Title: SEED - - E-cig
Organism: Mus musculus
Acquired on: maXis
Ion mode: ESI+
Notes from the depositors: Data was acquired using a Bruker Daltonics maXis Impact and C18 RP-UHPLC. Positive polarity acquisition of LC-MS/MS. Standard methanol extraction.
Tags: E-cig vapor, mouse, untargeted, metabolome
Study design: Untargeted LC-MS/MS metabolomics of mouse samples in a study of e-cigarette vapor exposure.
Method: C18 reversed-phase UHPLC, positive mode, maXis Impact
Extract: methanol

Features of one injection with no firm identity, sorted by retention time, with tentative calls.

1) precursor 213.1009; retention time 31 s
1) 213.102; 999 = precursor
2) 185.107; 287 = C12H13N2+ (CO lost)
3) 211.087; 274
4) 181.076; 201 = C12H9N2+ (CH4O lost)
5) 195.091; 197 = C13H11N2+ (H2O lost)
6) 122.059; 173 = C7H8NO+ (C6H5N lost)
7) 196.099; 128 = C13H12N2+•
8) 197.071; 119 = C12H9N2O+ (CH4 lost)
9) 164.984; 111
10) 107.072; 87 = C7H9N+•
11) 140.033; 84
12) 121.078; 76
13) 120.081; 73 = C8H10N+ (C5H3NO lost)
14) 106.061; 65
15) 144.079; 64 = C10H10N+ (C3H3NO lost)
16) 116.962; 63
17) 130.062; 62
18) 132.079; 58 = C9H10N+ (C4H3NO lost)
19) 80.051; 55
20) 169.077; 53
21) 171.091; 51 = C11H11N2+ (C2H2O lost)
22) 145.077; 48
Interpretation: Likely formula C13H12N2O ([M+H]+, ion C13H13N2O+). Estimated probability 0.82.

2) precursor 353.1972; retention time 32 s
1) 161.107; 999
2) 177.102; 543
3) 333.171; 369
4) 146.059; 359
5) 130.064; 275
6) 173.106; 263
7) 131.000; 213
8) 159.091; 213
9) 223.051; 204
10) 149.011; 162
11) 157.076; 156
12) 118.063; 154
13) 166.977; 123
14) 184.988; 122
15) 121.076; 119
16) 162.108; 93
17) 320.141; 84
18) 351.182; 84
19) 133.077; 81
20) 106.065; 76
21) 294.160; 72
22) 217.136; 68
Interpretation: Possibly a dimer of the ion at 177.102. Candidate ion formulas, none certain: C19H30ClN2O2+ (85% of fragment height). Fragments with one fitting formula: 173.106 C11H13N2+, 159.091 C10H11N2+, 130.064 C9H8N+, 106.065 C7H8N+. Often a marker: 159.091 (tryptophan immonium), 130.064 (indole methylene); isomers are possible.

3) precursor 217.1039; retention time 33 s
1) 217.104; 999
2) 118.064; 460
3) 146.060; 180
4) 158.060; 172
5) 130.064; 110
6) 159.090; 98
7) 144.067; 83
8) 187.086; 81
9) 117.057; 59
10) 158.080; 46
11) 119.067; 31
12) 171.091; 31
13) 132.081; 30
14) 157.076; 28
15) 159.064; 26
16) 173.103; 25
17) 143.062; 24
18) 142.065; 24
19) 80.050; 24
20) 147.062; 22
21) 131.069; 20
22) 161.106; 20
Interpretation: Fragments with one fitting formula: 118.064 C8H8N+.

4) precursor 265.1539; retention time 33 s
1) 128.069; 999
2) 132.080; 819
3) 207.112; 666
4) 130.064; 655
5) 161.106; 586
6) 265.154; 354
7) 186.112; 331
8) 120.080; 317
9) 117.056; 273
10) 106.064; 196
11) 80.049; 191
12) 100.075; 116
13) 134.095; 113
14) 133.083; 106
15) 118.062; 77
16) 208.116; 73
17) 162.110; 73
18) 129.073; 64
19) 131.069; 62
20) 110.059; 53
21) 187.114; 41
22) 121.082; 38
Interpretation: Candidate ion formulas, none certain: C14H21N2O3+ (86% of fragment height). If right, neutral C14H20N2O3, [M+H]+. Assuming C14H21N2O3+: fragment formulas: 207.112 C11H15N2O2+, 186.112 C9H16NO3+, 161.106 C10H13N2+, 134.095 C9H12N+, 132.080 C9H10N+, 130.064 C9H8N+, 128.069 C6H10NO2+, 120.080 C8H10N+, 110.059 C6H8NO+, 106.064 C7H8N+, 100.075 C5H10NO+, 80.049 C5H6N+.

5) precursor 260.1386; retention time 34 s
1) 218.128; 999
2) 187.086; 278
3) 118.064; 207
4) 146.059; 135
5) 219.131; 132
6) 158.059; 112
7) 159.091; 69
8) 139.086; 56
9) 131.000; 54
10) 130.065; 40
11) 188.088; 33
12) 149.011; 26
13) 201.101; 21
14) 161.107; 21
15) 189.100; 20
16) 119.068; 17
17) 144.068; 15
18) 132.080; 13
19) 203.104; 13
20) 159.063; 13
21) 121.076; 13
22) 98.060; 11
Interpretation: Candidate ion formulas, none certain: C14H18N3O2+ (80% of fragment height); C12H23NO3P+ (45% of fragment height). If right, neutral C14H17N3O2, [M+H]+. Assuming C14H18N3O2+: fragments: 218.128 C12H16N3O+, 187.086 C11H11N2O+, 159.091 C10H11N2+, 158.059 C10H8NO+, 146.059 C9H8NO+, 139.086 C7H11N2O+, 130.065 C9H8N+, 118.064 C8H8N+. Precursor loses C2H2O to 218.128.

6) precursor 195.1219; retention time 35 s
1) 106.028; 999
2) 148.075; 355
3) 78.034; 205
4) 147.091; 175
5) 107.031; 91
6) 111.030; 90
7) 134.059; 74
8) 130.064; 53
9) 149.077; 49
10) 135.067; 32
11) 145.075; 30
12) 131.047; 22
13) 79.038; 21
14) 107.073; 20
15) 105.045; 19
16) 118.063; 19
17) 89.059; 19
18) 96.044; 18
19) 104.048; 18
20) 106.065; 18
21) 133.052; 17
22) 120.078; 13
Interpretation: Candidate ion formulas, none certain: C9H15N4O+ (85% of fragment height). Fragments with one fitting formula: 147.091 C9H11N2+.

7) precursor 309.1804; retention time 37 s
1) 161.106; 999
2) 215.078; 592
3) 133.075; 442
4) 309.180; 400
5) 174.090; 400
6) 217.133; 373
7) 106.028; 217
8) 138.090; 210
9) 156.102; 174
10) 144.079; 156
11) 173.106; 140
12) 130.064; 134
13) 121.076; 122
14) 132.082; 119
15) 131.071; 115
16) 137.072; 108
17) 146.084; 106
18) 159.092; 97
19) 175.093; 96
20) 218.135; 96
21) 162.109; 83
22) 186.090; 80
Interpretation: Fragments with one fitting formula: 173.106 C11H13N2+, 161.106 C10H13N2+, 156.102 C8H14NO2+, 144.079 C10H10N+, 133.075 C8H9N2+, 130.064 C9H8N+.

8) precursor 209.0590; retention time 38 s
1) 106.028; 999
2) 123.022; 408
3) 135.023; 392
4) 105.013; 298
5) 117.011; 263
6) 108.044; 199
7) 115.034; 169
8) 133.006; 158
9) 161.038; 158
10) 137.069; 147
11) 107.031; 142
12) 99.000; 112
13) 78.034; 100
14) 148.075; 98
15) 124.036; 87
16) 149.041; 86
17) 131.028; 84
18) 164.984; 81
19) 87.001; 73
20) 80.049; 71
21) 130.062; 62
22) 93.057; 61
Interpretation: Fragments with one fitting formula: 80.049 C5H6N+, 78.034 C5H4N+.
